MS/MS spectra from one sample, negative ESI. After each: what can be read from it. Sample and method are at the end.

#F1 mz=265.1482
96.9601 -> 26 "HO4S- (C12H24 lost)"; 265.1481 -> 100 "C12H25O4S- (precursor)"
ID: Ion formula probably C12H25O4S-.
Ranked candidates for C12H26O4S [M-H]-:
  Dodecyl sulfate, CCCCCCCCCCCCOS(=O)(=O)O, p=30%
  none of these, p=70%

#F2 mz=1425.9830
152.9959 -> 63 "C3H6O5P-"; 170.8795 -> 6; 181.8304 -> 6; 195.8344 -> 7; 225.8610 -> 6; 253.2169 -> 73 "C16H29O2-"; 279.2332 -> 72 "C18H31O2-"; 281.2485 -> 100 "C18H33O2-"; 389.2062 -> 8; 415.2248 -> 15 "C21H36O6P-"; 417.2387 -> 13; 421.9224 -> 7; 671.4700 -> 34; 697.4819 -> 36; 721.5434 -> 9; 1425.9742 -> 68 "C79H143O17P2- (precursor)"
ID: Ion formula probably C79H143O17P2-. Class: Glycerophospholipids.

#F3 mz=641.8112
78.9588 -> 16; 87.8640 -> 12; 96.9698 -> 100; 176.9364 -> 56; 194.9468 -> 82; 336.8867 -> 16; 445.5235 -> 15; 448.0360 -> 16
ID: Reads as inorganic or metal-containing ion.

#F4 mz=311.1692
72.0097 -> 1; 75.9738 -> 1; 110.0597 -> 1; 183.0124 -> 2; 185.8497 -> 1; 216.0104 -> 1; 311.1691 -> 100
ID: Ion formula probably C17H27O3S-. This scan alone may not settle the call.

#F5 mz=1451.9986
152.9958 -> 52 "C3H6O5P-"; 279.2330 -> 100 "C18H31O2-"; 281.2484 -> 81 "C18H33O2-"; 326.7893 -> 8; 415.2243 -> 31 "C21H36O6P-"; 417.2439 -> 13 "C28H33O3-"; 614.4170 -> 9; 620.4115 -> 8; 697.4806 -> 40; 1260.2253 -> 12; 1451.9921 -> 65 "C81H145O17P2- (precursor)"
ID: Ion formula probably C81H145O17P2-.

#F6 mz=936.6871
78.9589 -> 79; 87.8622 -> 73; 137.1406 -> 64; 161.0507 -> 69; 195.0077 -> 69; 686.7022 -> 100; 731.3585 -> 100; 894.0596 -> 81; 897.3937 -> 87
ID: Ion formula probably C50H98NO12S-. This scan alone may not settle the call. Much of the strong signal is not assigned to this ion.

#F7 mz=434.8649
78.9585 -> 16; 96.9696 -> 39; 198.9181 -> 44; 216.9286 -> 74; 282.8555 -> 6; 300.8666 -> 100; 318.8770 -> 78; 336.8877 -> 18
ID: Reads as inorganic or metal-containing ion.

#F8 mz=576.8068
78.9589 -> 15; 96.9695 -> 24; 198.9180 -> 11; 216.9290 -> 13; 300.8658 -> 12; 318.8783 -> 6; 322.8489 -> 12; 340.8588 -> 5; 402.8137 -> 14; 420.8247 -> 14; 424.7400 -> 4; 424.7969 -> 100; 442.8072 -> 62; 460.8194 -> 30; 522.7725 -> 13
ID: Reads as inorganic or metal-containing ion.

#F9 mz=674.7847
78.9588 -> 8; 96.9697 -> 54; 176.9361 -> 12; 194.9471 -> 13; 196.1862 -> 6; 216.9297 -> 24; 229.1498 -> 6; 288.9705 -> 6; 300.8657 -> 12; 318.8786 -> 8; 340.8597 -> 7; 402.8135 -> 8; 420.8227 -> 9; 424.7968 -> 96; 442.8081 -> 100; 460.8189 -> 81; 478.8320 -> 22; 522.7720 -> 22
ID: Reads as inorganic or metal-containing ion.

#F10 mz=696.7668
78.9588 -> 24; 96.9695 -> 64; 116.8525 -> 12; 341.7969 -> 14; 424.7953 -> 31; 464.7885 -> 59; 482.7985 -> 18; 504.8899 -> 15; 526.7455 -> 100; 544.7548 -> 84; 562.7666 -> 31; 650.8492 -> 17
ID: Reads as inorganic or metal-containing ion.

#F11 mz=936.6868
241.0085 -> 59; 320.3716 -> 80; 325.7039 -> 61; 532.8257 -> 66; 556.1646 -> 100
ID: Ion formula probably C50H98NO12S-. Much of the strong signal is not assigned to this ion.

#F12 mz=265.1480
96.9601 -> 30 "HO4S- (C12H24 lost)"; 265.1483 -> 100 "C12H25O4S- (precursor)"
ID: Ion formula probably C12H25O4S-.
Ranked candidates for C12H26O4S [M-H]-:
  Dodecyl sulfate, CCCCCCCCCCCCOS(=O)(=O)O, p=30%
  none of these, p=70%

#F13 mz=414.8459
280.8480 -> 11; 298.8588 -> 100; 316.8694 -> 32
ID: Reads as inorganic or metal-containing ion.

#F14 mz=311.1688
149.0977 -> 1 "C10H13O- (C7H14O2S lost)"; 183.0126 -> 3 "C8H7O3S- (C9H20 lost)"; 311.1691 -> 100 "C17H27O3S- (precursor)"
ID: Ion C17H27O3S-, likely [M-H]- of C17H28O3S; structure open. This scan alone may not settle the call.
Ranked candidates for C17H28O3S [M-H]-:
  C11-LAS, CCCCCCC(CCCC)c1ccc(S(=O)(=O)O)cc1, p=25%
  4-undecan-3-ylbenzenesulfonic acid, CCCCCCCCC(CC)c1ccc(S(=O)(=O)O)cc1, p=6%
  4-undecylbenzenesulfonic acid, CCCCCCCCCCCc1ccc(S(=O)(=O)O)cc1, p=5%
  none of these, p=64%

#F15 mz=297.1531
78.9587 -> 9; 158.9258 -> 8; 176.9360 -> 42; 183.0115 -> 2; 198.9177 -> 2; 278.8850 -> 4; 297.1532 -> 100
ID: Reads as inorganic or metal-containing ion.

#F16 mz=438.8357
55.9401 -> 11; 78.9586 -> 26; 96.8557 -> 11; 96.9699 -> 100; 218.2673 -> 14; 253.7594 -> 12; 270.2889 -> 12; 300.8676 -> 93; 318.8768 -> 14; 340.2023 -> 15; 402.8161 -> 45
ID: Reads as inorganic or metal-containing ion.

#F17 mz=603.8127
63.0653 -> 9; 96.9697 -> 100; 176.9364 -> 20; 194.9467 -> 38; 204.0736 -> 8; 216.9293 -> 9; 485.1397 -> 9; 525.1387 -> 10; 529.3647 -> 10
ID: Reads as inorganic or metal-containing ion.

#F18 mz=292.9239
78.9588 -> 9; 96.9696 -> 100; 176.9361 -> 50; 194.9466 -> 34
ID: Reads as inorganic or metal-containing ion.

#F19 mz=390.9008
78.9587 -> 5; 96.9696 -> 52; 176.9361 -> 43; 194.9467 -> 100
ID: Reads as inorganic or metal-containing ion.

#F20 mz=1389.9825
102.0771 -> 19; 152.9960 -> 83 "C3H6O5P-"; 227.2718 -> 19; 241.2171 -> 40 "C15H29O2-"; 255.2341 -> 80 "C16H31O2-"; 281.2492 -> 41 "C18H33O2-"; 323.0847 -> 21; 485.6684 -> 21; 581.0215 -> 18; 625.2285 -> 20; 673.4801 -> 45; 983.8166 -> 22; 1389.9757 -> 100 "C76H143O17P2- (precursor)"
ID: Ion formula probably C76H143O17P2-.

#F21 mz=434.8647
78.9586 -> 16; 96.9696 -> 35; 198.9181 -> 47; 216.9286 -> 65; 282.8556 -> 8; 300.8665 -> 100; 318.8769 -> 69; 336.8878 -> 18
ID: Reads as inorganic or metal-containing ion.

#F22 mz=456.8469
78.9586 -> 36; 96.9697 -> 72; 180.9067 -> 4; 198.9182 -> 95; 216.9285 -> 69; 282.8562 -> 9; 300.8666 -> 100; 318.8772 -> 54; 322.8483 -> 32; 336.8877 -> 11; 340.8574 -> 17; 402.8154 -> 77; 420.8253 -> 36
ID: Reads as inorganic or metal-containing ion.

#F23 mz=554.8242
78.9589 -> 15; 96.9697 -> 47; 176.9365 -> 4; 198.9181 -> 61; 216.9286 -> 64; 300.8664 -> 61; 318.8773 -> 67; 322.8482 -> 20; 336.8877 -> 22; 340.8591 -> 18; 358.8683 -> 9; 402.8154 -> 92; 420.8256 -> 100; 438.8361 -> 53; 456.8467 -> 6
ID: Reads as inorganic or metal-containing ion.

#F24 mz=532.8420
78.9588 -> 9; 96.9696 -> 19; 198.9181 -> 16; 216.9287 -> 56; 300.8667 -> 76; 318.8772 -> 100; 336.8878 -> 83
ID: Reads as inorganic or metal-containing ion.

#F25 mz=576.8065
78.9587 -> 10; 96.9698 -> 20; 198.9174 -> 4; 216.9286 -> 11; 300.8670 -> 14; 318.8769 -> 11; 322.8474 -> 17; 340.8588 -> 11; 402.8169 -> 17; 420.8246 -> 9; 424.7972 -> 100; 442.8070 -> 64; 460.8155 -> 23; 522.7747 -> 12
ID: Reads as inorganic or metal-containing ion.

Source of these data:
Species: Homo sapiens
Mass spectrometer: Thermo Q Exactive Orbitrap
This injection: material: LNCaP AI cells; extract: butanol-methanol (1:1); strain: LNCaP AI; method: negative polarity, reversed-phase C18; chromatography: Reversed phase; Acquity CSH C18 (100 x 2.1mm, 1.7um)
Data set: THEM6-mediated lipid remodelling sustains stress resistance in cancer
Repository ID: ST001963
